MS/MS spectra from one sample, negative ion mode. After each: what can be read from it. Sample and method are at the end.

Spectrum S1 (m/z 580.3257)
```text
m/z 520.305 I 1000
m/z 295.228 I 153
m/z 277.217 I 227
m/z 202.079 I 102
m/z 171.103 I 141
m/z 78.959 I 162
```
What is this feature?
Tentatively the lipid LPC 18:2;O (C26H50NO8P, [M+HCOO]-). Confidence 0.80.
Annotated peaks: 78.959 O3P-; 171.103 C9H15O3-; 277.217 C18H29O2-; 295.228 C18H31O3-; 520.305 C25H47NO8P- (C2H4O2 lost)

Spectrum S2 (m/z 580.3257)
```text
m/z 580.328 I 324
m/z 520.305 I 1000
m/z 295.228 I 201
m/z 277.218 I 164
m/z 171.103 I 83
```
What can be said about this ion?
Tentatively the lipid LPC 18:2;O (C26H50NO8P, [M+HCOO]-). Confidence 0.81.
Annotated peaks: 171.103 C9H15O3-; 277.218 C18H29O2-; 295.228 C18H31O3-; 520.305 C25H47NO8P- (C2H4O2 lost); 580.328 C27H51NO10P- (precursor)

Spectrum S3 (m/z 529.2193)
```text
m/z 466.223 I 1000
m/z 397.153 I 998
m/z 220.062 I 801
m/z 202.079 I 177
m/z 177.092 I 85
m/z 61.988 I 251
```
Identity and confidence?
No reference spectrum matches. Candidate ion formulas, none certain: C27H33N2O9- (100% of fragment height). Assuming C27H33N2O9-: fragments: 220.062 C11H10NO4-, 177.092 C11H13O2-.

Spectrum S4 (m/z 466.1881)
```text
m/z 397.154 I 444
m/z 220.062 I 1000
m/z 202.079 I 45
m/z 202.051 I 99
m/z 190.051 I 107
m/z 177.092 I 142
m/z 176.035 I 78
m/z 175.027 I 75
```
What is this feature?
Ion formula probably C26H28NO7-. This ion alone may not settle the call. Confidence 0.71.
Annotated peaks: 176.035 C9H6NO3-; 177.092 C11H13O2-; 190.051 C10H8NO3-; 202.051 C11H8NO3-; 220.062 C11H10NO4-; 397.154 C22H23NO6-•

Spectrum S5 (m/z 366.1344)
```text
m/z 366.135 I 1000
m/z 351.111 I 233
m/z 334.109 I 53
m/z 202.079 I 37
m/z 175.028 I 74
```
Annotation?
C21H20NO5-; most likely C21H21NO5 as [M-H]-. No structure assigned. Confidence 0.85.
Annotated peaks: 175.028 C9H5NO3-•; 334.109 C20H16NO4- (CH4O lost); 351.111 C20H17NO5-•; 366.135 C21H20NO5- (precursor)

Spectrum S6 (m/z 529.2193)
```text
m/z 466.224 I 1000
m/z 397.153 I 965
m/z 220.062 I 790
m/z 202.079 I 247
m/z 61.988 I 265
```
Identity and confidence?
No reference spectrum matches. Candidate ion formulas, none certain: C27H33N2O9- (100% of fragment height).

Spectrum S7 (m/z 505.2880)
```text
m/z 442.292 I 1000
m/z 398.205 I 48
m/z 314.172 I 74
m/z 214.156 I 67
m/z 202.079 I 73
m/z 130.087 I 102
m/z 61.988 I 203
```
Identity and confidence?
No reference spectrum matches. Candidate ion formulas, none certain: C22H41N4O9- (95% of fragment height). Fragments with one fitting formula: 130.087 C6H12NO2-.

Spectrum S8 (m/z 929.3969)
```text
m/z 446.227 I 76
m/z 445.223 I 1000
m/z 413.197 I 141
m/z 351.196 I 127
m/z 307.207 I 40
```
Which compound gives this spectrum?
Ion formula probably C51H61O16-. This ion alone may not settle the call. Confidence 0.74.
Annotated peaks: 307.207 C22H27O-; 351.196 C23H27O3-; 413.197 C24H29O6-; 445.223 C25H33O7-

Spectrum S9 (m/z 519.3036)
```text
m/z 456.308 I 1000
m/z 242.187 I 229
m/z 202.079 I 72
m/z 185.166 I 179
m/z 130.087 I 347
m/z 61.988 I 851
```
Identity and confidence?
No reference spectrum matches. Candidate ion formulas, none certain: C23H43N4O9- (100% of fragment height). Fragments with one fitting formula: 130.087 C6H12NO2-.

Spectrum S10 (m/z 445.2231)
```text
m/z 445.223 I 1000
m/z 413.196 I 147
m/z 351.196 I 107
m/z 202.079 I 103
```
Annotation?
C25H33O7-; most likely C25H34O7 as [M-H]-. No structure assigned. Confidence 0.88.
Structure candidates for C25H34O7 [M-H]-, most likely first: COC(=O)C1CC2=CC(=O)CCC2(C)C23OC2CC2(C)C(CCC2(O)CCC(=O)O)C13C, p=0.15; COC(=O)C1C=C2CC(=O)CCC2(C)C23OC2CC2(C)C(CCC2(O)CCC(=O)O)C13C, p=0.03; not listed, p=0.82
Annotated peaks: 351.196 C23H27O3- (C2H6O4 lost); 413.196 C24H29O6- (CH4O lost); 445.223 C25H33O7- (precursor)

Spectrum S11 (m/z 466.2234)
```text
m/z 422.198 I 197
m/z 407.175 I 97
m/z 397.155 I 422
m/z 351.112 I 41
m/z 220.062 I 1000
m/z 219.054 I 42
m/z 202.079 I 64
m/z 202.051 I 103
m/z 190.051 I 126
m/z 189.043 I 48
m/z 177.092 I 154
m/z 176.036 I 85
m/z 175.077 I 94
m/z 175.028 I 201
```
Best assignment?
C27H32NO6-; most likely C27H33NO6 as [M-H]-. No structure assigned. Confidence 0.86.
Annotated peaks: 175.028 C9H5NO3-•; 175.077 C11H11O2-; 176.036 C9H6NO3-; 177.092 C11H13O2-; 190.051 C10H8NO3-; 202.051 C11H8NO3-; 220.062 C11H10NO4-; 422.198 C25H28NO5- (C2H4O lost)

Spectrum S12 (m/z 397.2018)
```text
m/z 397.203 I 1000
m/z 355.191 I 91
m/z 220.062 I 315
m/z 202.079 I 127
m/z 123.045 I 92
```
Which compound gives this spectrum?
Ion formula probably C24H29O5-.

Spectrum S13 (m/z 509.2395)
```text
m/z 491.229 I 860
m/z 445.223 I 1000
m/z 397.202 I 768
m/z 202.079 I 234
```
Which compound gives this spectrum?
Ion formula probably C26H37O10-. Class: Prenol lipids. Confidence 0.83.
Annotated peaks: 397.202 C24H29O5- (C2H8O5 lost); 445.223 C25H33O7- (CH2O2 + H2O lost); 491.229 C26H35O9- (H2O lost)

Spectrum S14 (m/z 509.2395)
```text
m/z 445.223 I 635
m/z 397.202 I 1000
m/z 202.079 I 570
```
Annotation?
Ion formula probably C26H37O10-. Confidence 0.71.
Annotated peaks: 397.202 C24H29O5- (C2H8O5 lost); 445.223 C25H33O7- (CH2O2 + H2O lost)

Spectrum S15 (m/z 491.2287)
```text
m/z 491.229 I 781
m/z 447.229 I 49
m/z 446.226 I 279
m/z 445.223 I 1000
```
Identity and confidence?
Ion formula probably C26H35O9-. Confidence 0.90.
Annotated peaks: 445.223 C25H33O7- (CH2O2 lost); 491.229 C26H35O9- (precursor)

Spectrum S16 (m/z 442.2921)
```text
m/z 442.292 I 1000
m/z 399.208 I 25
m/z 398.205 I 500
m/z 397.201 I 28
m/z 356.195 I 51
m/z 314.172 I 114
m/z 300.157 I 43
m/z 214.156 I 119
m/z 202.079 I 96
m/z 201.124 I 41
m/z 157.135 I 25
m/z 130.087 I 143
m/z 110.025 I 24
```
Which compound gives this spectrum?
C22H40N3O6-; most likely C22H41N3O6 as [M-H]-. No structure assigned. Confidence 0.76.
Annotated peaks: 110.025 C5H4NO2-; 130.087 C6H12NO2-; 157.135 C8H17N2O-; 201.124 C9H17N2O3-; 214.156 C10H20N3O2-; 300.157 C13H22N3O5- (C9H18O lost); 314.172 C14H24N3O5- (C8H16O lost); 356.195 C17H28N2O6-•; 442.292 C22H40N3O6- (precursor)

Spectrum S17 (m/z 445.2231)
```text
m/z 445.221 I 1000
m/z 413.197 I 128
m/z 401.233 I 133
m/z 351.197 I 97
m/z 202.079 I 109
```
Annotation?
C25H33O7-; most likely C25H34O7 as [M-H]-. No structure assigned. Confidence 0.89.
Structure candidates for C25H34O7 [M-H]-, most likely first: COC(=O)C1CC2=CC(=O)CCC2(C)C23OC2CC2(C)C(CCC2(O)CCC(=O)O)C13C, p=0.21; CCCCOC1CC(C(=O)OC)C2(C)CCC3C(=O)OC(c4ccoc4)CC3(C)C2C1=O, p=0.06; COC(=O)C1CC2CC1C(C)(C)C2C1C(=O)OC(=O)C1C1(C)C(C)C2CC(C(=O)O)C1C2, p=0.04; not listed, p=0.69
Annotated peaks: 351.197 C23H27O3- (C2H6O4 lost); 401.233 C24H33O5- (CO2 lost); 413.197 C24H29O6- (CH4O lost); 445.221 C25H33O7- (precursor)

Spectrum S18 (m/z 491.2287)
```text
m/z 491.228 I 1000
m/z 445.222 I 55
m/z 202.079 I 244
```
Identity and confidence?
Ion formula probably C26H35O9-. Confidence 0.83.

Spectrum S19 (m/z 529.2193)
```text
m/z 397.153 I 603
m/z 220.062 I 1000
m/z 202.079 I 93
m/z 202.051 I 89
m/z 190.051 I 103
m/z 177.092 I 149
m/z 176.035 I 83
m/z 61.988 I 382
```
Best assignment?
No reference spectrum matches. Candidate ion formulas, none certain: C27H33N2O9- (100% of fragment height). Assuming C27H33N2O9-: assigned ions: 220.062 C11H10NO4-, 202.051 C11H8NO3-, 190.051 C10H8NO3-, 177.092 C11H13O2-, 176.035 C9H6NO3-.

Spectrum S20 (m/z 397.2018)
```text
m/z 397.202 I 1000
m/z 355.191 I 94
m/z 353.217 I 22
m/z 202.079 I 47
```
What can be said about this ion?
C24H29O5-; most likely C24H30O5 as [M-H]-. No structure assigned. Confidence 0.88.
Annotated peaks: 355.191 C22H27O4- (C2H2O lost); 397.202 C24H29O5- (precursor)

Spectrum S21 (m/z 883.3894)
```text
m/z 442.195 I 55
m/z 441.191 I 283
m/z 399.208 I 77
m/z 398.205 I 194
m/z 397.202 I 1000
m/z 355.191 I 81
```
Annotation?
Ion formula probably C50H59O14-. Confidence 0.76.
Annotated peaks: 355.191 C22H27O4-; 397.202 C24H29O5-; 441.191 C25H29O7-

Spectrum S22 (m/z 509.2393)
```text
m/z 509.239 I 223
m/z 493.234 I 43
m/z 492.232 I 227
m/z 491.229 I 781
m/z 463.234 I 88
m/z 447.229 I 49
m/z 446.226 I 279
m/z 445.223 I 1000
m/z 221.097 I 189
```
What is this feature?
Ion formula probably C26H37O10-. A better scan would help confirm this. Confidence 0.82.
Annotated peaks: 221.097 C16H13O-; 445.223 C25H33O7- (CH2O2 + H2O lost); 463.234 C25H35O8- (CH2O2 lost); 491.229 C26H35O9- (H2O lost); 509.239 C26H37O10- (precursor)

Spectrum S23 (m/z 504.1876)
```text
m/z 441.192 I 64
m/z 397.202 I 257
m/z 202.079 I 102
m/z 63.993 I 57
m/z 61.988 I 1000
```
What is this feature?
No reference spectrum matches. Candidate ion formulas, none certain: C25H30NO10- (90% of fragment height).

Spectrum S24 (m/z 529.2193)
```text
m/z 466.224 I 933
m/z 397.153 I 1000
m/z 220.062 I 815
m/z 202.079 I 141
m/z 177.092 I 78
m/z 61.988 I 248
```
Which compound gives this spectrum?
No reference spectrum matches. Candidate ion formulas, none certain: C27H33N2O9- (100% of fragment height). Assuming C27H33N2O9-: main product ions: 220.062 C11H10NO4-, 177.092 C11H13O2-.

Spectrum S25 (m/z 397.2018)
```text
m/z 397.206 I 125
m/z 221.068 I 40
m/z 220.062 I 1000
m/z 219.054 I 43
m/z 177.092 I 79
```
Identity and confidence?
The ion is C24H29O5-. A better scan would help confirm this. Some main peaks are unassigned, so the spectrum may be mixed.

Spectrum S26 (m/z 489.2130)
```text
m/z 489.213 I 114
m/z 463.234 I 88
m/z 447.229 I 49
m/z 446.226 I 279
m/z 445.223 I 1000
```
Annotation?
Ion formula probably C26H33O9-. Confidence 0.81.
Annotated peaks: 445.223 C25H33O7- (CO2 lost); 489.213 C26H33O9- (precursor)

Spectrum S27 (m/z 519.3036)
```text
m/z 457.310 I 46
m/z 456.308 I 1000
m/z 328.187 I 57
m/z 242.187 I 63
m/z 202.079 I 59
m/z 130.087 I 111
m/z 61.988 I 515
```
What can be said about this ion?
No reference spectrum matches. Candidate ion formulas, none certain: C23H43N4O9- (93% of fragment height). Fragments with one fitting formula: 130.087 C6H12NO2-.

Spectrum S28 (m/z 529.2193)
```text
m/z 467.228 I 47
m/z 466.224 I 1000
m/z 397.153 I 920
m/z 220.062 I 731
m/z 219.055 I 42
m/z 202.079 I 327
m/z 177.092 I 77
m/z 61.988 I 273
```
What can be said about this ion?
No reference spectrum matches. Candidate ion formulas, none certain: C27H33N2O9- (91% of fragment height). Assuming C27H33N2O9-: main product ions: 220.062 C11H10NO4-, 177.092 C11H13O2-.

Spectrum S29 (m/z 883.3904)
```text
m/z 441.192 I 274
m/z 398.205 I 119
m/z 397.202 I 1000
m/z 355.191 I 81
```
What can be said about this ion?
Ion formula probably C50H59O14-. Confidence 0.76.
Annotated peaks: 355.191 C22H27O4-; 397.202 C24H29O5-; 441.192 C25H29O7-
